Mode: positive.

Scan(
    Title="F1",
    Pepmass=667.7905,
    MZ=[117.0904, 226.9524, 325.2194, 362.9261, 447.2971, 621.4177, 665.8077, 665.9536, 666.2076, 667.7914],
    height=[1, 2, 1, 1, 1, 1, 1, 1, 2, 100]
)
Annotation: Likely inorganic or metal-containing ion. This scan alone may not settle the call. Estimated probability 0.78. It comes off at 9.9 min.

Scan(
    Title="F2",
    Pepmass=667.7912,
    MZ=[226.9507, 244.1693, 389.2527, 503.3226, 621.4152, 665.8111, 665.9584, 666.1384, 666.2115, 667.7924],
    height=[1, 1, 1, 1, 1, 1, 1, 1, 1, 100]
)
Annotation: Likely inorganic or metal-containing ion. This scan alone may not settle the call. Estimated probability 0.78. It comes off at 10.0 min.

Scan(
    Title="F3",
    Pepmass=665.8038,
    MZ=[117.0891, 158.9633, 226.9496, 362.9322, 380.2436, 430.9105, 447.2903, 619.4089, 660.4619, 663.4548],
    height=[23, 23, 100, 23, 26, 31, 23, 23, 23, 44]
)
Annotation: Likely inorganic or metal-containing ion. This scan alone may not settle the call. Estimated probability 0.78. It comes off at 9.9 min.

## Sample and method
Organism: Homo sapiens
Instrument: maXis
Run details: material: feces
Dataset: Danone fermentation study
Tags: fecal, fermentation, fermented foods
